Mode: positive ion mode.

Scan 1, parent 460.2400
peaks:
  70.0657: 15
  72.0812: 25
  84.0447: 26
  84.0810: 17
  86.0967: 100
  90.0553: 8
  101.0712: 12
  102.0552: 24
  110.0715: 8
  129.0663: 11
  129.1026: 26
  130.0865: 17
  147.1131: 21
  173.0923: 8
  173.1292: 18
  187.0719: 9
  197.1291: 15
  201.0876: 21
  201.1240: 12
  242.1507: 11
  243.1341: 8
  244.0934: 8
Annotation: Likely formula C19H33N5O8 ([M+H]+, ion C19H34N5O8+). Retention time: 1.0 min.

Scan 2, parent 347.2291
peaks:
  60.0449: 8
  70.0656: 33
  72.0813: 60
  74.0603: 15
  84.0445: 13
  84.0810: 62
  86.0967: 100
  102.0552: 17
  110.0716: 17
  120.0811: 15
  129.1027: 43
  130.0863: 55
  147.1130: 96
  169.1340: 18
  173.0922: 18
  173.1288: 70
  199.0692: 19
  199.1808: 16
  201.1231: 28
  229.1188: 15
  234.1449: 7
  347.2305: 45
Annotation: [M+H]+ of C15H30N4O5; a weak lead is serylisoleucyllysine, CCC(C)C(NC(=O)C(N)CO)C(=O)NC(CCCCN)C(=O)O or something close to it. Class: Polypeptides. Retention time: 1.1 min.
Candidates for C15H30N4O5 [M+H]+, with the chance of each: isoleucylseryllysine, CCC(C)C(N)C(=O)NC(CO)C(=O)NC(CCCCN)C(=O)O: 0.13; Leu-Ser-Lys, CC(C)CC(N)C(=O)NC(CO)C(=O)NC(CCCCN)C(=O)O: 0.09; serylisoleucyllysine, CCC(C)C(NC(=O)C(N)CO)C(=O)NC(CCCCN)C(=O)O: 0.06; serylleucyllysine, CC(C)CC(NC(=O)C(N)CO)C(=O)NC(CCCCN)C(=O)O: 0.05; something else: 0.67

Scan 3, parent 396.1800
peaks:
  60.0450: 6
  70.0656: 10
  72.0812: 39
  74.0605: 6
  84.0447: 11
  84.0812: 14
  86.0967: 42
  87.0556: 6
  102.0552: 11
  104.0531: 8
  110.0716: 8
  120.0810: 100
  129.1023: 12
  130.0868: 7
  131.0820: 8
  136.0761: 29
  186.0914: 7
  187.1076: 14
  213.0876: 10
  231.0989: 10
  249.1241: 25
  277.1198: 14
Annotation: Tentative composition C15H30N3O7S+. Another ion of the same compound would help confirm this. Retention time: 1.0 min.

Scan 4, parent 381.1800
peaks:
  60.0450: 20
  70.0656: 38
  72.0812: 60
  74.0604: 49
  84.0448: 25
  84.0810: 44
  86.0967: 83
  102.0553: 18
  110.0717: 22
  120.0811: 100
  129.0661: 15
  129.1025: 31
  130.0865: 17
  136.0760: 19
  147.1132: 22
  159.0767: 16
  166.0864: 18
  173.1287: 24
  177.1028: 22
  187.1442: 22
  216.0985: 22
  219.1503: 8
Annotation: Candidate ion formulas, none certain: C14H29N4O6S+ 0.35; C22H25N2O4+ 0.20. Fragments with one fitting formula: 129.1025 C6H13N2O+, 120.0811 C8H10N+, 86.0967 C5H12N+, 84.0810 C5H10N+, 84.0448 C4H6NO+, 74.0604 C3H8NO+, 72.0812 C4H10N+, 70.0656 C4H8N+. Often a marker: 120.0811 (phenylalanine immonium), 86.0967 (leucine or isoleucine immonium), 84.0810 (lysine or pipecolate immonium); isomers are possible. Retention time: 1.0 min.

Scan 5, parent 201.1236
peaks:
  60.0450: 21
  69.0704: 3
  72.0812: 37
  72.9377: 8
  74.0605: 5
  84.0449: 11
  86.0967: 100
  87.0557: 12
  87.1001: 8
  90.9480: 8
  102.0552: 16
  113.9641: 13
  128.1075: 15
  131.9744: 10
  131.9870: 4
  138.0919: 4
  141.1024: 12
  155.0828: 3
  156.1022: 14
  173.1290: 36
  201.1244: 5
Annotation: Likely formula C9H16N2O3 ([M+H]+, ion C9H17N2O3+). Class: Carboxylic acids and derivatives. Retention time: 1.2 min.
Candidates for C9H16N2O3 [M+H]+, with the chance of each: Cyclo-(Ile-Ser), CCC(C)C1NC(=O)C(CO)NC1=O: 0.29; CC(C)CC1N=C(O)C(CO)N=C1O: 0.19; something else: 0.52

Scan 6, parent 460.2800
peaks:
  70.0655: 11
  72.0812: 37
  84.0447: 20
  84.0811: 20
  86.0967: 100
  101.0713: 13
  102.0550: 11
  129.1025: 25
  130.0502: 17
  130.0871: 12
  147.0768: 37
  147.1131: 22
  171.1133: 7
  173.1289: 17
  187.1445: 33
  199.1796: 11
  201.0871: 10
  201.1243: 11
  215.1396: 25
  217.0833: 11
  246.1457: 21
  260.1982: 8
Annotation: Candidate ion formulas, none certain: C25H38N3O5+ 0.11. Fragments with one fitting formula: 147.1131 C6H15N2O2+, 147.0768 C5H11N2O3+, 130.0502 C5H8NO3+, 129.1025 C6H13N2O+, 86.0967 C5H12N+, 84.0811 C5H10N+, 84.0447 C4H6NO+, 72.0812 C4H10N+. Often a marker: 86.0967 (leucine or isoleucine immonium), 84.0811 (lysine or pipecolate immonium), 84.0447 (glutamate or glutamine fragment); isomers are possible. Retention time: 1.0 min.

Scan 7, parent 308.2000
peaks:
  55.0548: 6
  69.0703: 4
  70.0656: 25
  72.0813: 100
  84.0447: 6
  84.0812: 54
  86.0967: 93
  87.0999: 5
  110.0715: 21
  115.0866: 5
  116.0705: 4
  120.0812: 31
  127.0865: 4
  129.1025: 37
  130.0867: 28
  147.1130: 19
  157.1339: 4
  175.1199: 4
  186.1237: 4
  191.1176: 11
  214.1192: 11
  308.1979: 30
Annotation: Tentative composition C16H26N3O3+. Retention time: 1.0 min.

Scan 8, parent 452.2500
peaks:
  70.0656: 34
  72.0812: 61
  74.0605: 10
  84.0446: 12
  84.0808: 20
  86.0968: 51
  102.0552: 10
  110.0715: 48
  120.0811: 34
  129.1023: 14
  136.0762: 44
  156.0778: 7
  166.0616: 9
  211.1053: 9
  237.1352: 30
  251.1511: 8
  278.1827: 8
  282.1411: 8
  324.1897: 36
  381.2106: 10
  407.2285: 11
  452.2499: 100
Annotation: Assigned ions: 86.0968 C5H12N+, 72.0812 C4H10N+. Likely formula C19H35N5O6 ([M+Na]+, ion C19H35N5NaO6+). Retention time: 1.0 min.

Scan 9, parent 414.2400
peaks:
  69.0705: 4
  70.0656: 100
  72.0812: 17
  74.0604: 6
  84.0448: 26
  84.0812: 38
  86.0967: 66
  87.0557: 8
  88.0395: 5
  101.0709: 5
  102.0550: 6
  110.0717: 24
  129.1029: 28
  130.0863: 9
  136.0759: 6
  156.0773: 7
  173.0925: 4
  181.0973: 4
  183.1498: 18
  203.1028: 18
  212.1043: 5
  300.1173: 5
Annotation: Candidate ion formulas, none certain: C23H32N3O4+ 0.17. Fragments with one fitting formula: 130.0863 C6H12NO2+, 129.1029 C6H13N2O+, 110.0717 C5H8N3+, 86.0967 C5H12N+, 84.0812 C5H10N+, 84.0448 C4H6NO+, 72.0812 C4H10N+, 70.0656 C4H8N+. Often a marker: 110.0717 (histidine immonium), 86.0967 (leucine or isoleucine immonium), 84.0812 (lysine or pipecolate immonium); isomers are possible. Retention time: 1.1 min.

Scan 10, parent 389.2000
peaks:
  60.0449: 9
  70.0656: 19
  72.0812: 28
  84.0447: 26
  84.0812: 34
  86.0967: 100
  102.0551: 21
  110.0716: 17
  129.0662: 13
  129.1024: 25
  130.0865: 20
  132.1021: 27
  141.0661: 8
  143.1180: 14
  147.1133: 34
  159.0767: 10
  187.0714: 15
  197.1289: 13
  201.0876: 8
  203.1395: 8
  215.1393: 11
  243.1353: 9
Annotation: Fragments with one fitting formula: 147.1133 C6H15N2O2+, 132.1021 C6H14NO2+, 129.1024 C6H13N2O+, 102.0551 C4H8NO2+, 86.0967 C5H12N+, 84.0812 C5H10N+, 84.0447 C4H6NO+, 72.0812 C4H10N+. Often a marker: 86.0967 (leucine or isoleucine immonium), 84.0812 (lysine or pipecolate immonium), 84.0447 (glutamate or glutamine fragment); isomers are possible. Retention time: 1.1 min.

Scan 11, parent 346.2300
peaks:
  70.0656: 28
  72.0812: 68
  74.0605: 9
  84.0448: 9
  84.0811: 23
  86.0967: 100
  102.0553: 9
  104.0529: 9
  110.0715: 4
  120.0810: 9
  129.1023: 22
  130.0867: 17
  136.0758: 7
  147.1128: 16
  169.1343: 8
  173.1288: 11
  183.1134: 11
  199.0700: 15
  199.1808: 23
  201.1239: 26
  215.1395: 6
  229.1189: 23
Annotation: Fragments with one fitting formula: 147.1128 C6H15N2O2+, 130.0867 C6H12NO2+, 129.1023 C6H13N2O+, 120.0810 C8H10N+, 86.0967 C5H12N+, 84.0811 C5H10N+, 72.0812 C4H10N+, 70.0656 C4H8N+. Often a marker: 86.0967 (leucine or isoleucine immonium), 84.0811 (lysine or pipecolate immonium), 70.0656 (proline immonium); isomers are possible. Retention time: 1.1 min.

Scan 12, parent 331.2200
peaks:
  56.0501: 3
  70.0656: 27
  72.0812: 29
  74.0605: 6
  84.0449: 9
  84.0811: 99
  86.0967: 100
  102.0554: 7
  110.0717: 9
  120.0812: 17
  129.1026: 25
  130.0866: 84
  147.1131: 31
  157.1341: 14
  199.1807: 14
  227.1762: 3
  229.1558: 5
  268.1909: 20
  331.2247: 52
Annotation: Fragments with one fitting formula: 147.1131 C6H15N2O2+, 130.0866 C6H12NO2+, 129.1026 C6H13N2O+, 120.0812 C8H10N+, 86.0967 C5H12N+, 84.0811 C5H10N+, 72.0812 C4H10N+, 70.0656 C4H8N+. Often a marker: 120.0812 (phenylalanine immonium), 86.0967 (leucine or isoleucine immonium), 84.0811 (lysine or pipecolate immonium); isomers are possible. Retention time: 1.1 min.

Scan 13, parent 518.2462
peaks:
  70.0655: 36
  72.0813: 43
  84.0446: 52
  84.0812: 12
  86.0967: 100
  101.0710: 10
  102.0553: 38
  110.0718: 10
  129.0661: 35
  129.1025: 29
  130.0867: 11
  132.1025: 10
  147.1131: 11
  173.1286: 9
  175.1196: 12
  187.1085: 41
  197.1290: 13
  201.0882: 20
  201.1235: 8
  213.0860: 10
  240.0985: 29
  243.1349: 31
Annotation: Main product ions: 187.1085 C8H15N2O3+, 102.0553 C4H8NO2+, 86.0967 C5H12N+, 84.0446 C4H6NO+, 72.0813 C4H10N+, 70.0655 C4H8N+. Likely formula C21H35N5O10 ([M+H]+, ion C21H36N5O10+). Retention time: 1.1 min.

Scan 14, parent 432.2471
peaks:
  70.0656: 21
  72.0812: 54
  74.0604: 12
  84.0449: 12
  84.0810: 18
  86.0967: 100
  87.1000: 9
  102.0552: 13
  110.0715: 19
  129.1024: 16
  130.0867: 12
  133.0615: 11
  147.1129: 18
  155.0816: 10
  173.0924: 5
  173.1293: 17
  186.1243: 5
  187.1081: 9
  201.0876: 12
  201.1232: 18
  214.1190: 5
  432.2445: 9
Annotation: Candidate ion formulas, none certain: C21H35N3NaO5+ 0.08. Fragments with one fitting formula: 147.1129 C6H15N2O2+, 129.1024 C6H13N2O+, 110.0715 C5H8N3+, 102.0552 C4H8NO2+, 86.0967 C5H12N+, 84.0810 C5H10N+, 72.0812 C4H10N+, 70.0656 C4H8N+. Often a marker: 110.0715 (histidine immonium), 86.0967 (leucine or isoleucine immonium), 84.0810 (lysine or pipecolate immonium); isomers are possible. Retention time: 1.1 min.

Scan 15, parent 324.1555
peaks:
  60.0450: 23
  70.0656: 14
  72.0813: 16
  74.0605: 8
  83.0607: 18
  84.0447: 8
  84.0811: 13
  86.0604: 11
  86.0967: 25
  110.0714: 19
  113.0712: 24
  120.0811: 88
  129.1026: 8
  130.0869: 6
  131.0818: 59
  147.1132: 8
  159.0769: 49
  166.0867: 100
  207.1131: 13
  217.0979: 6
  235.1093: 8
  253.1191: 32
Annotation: Peaks explained: 166.0867 C9H12NO2+, 159.0769 C6H11N2O3+, 131.0818 C5H11N2O2+, 120.0811 C8H10N+. [M+H]+ of C15H21N3O5; probably Ala-Ser-Phe, CC(N)C(=O)NC(CO)C(=O)NC(Cc1ccccc1)C(=O)O or a near isomer. Class: Polypeptides. Retention time: 1.0 min.
Candidates for C15H21N3O5 [M+H]+, with the chance of each: Ala-Ser-Phe, CC(N)C(=O)NC(CO)C(=O)NC(Cc1ccccc1)C(=O)O: 0.77; something else: 0.23

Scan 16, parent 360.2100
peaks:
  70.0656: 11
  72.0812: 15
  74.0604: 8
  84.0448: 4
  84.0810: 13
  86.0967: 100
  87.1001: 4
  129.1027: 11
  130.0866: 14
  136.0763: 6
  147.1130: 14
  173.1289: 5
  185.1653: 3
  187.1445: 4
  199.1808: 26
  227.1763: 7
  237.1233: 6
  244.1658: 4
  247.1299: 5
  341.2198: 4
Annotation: Fragments with one fitting formula: 147.1130 C6H15N2O2+, 130.0866 C6H12NO2+, 129.1027 C6H13N2O+, 86.0967 C5H12N+, 84.0810 C5H10N+, 74.0604 C3H8NO+, 72.0812 C4H10N+, 70.0656 C4H8N+. Often a marker: 86.0967 (leucine or isoleucine immonium); isomers are possible. Retention time: 1.2 min.

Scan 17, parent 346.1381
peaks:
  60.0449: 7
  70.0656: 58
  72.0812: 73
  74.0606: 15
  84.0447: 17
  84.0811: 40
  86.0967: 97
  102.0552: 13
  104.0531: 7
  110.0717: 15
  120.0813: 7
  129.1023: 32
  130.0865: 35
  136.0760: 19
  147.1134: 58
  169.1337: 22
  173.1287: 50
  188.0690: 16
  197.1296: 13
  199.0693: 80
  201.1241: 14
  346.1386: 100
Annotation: Likely formula C15H21N3O5 ([M+Na]+, ion C15H21N3NaO5+). This scan alone may not settle the call. Retention time: 1.0 min.
Candidates for C15H21N3O5 [M+Na]+, with the chance of each: Ser-Ala-Phe, CC(NC(=O)C(N)CO)C(=O)NC(Cc1ccccc1)C(=O)O: 0.11; Ala-Ser-Phe, CC(N)C(=O)NC(CO)C(=O)NC(Cc1ccccc1)C(=O)O: 0.04; something else: 0.85

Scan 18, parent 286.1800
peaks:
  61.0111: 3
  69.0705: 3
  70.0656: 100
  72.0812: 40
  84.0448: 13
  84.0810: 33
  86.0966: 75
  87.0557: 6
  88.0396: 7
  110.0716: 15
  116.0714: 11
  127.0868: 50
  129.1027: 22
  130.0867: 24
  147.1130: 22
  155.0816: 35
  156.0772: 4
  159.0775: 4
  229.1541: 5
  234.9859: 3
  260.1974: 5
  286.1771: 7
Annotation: Fragments with one fitting formula: 130.0867 C6H12NO2+, 116.0714 C5H10NO2+, 110.0716 C5H8N3+, 86.0966 C5H12N+, 84.0810 C5H10N+, 84.0448 C4H6NO+, 72.0812 C4H10N+, 70.0656 C4H8N+. Often a marker: 86.0966 (leucine or isoleucine immonium), 84.0810 (lysine or pipecolate immonium), 70.0656 (proline immonium); isomers are possible. Retention time: 1.1 min.

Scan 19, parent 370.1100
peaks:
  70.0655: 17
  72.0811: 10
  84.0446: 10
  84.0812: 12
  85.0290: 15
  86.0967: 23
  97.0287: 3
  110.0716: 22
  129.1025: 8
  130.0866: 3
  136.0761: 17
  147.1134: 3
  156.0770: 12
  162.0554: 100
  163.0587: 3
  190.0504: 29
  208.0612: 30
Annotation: Fragments with one fitting formula: 156.0770 C6H10N3O2+, 136.0761 C8H10NO+, 110.0716 C5H8N3+, 86.0967 C5H12N+, 85.0290 C4H5O2+, 84.0812 C5H10N+, 72.0811 C4H10N+, 70.0655 C4H8N+. Often a marker: 136.0761 (tyrosine immonium), 110.0716 (histidine immonium), 86.0967 (leucine or isoleucine immonium); isomers are possible. Retention time: 1.1 min.

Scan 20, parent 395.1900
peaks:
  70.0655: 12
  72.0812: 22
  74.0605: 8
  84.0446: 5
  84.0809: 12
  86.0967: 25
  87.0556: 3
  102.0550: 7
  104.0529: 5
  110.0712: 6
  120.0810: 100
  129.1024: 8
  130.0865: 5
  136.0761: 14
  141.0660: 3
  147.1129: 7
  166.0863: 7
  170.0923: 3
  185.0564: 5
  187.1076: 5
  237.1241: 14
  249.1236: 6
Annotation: Fragments with one fitting formula: 136.0761 C8H10NO+, 129.1024 C6H13N2O+, 120.0810 C8H10N+, 86.0967 C5H12N+, 84.0809 C5H10N+, 74.0605 C3H8NO+, 72.0812 C4H10N+, 70.0655 C4H8N+. Often a marker: 120.0810 (phenylalanine immonium), 86.0967 (leucine or isoleucine immonium); isomers are possible. Retention time: 1.1 min.

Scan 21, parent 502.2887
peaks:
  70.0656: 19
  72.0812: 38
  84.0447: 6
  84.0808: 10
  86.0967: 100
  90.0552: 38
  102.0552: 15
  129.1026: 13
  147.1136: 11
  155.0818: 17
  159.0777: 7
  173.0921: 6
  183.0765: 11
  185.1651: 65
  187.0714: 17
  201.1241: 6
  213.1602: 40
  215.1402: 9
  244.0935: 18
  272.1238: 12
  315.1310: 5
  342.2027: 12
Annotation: Candidate ion formulas, none certain: C25H41N3NaO6+ 0.12. Fragments with one fitting formula: 155.0818 C7H11N2O2+, 147.1136 C6H15N2O2+, 129.1026 C6H13N2O+, 102.0552 C4H8NO2+, 90.0552 C3H8NO2+, 86.0967 C5H12N+, 72.0812 C4H10N+, 70.0656 C4H8N+. Often a marker: 86.0967 (leucine or isoleucine immonium), 70.0656 (proline immonium); isomers are possible. Retention time: 1.2 min.

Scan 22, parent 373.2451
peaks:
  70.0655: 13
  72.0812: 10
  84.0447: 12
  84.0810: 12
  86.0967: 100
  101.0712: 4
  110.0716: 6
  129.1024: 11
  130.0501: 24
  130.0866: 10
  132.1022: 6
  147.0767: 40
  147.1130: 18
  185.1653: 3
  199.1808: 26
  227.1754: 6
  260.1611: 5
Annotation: Assigned ions: 199.1808 C11H23N2O+, 147.0767 C5H11N2O3+, 130.0501 C5H8NO3+, 86.0967 C5H12N+. [M+H]+ of C17H32N4O5; a weak lead is Ile-Ile-Gln, CCC(C)C(N)C(=O)NC(C(=O)NC(CCC(N)=O)C(=O)O)C(C)CC or something close to it. Class: Polypeptides. Retention time: 1.0 min.
Candidates for C17H32N4O5 [M+H]+, with the chance of each: Ile-Ile-Gln, CCC(C)C(N)C(=O)NC(C(=O)NC(CCC(N)=O)C(=O)O)C(C)CC: 0.17; Ile-Leu-Gln, CCC(C)C(N)C(=O)NC(CC(C)C)C(=O)NC(CCC(N)=O)C(=O)O: 0.05; Leu-Ile-Gln, CCC(C)C(NC(=O)C(N)CC(C)C)C(=O)NC(CCC(N)=O)C(=O)O: 0.04; Leu-Leu-Gln, CC(C)CC(N)C(=O)NC(CC(C)C)C(=O)NC(CCC(N)=O)C(=O)O: 0.04; something else: 0.70

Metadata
Organism or sample type: Mus musculus
MS platform: Q Exactive
Preparation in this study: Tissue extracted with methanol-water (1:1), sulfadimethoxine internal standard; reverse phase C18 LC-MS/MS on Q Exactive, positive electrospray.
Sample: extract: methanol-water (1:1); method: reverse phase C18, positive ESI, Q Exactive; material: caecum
Study: ABX 3D Mouse Plates 1-16
Accession: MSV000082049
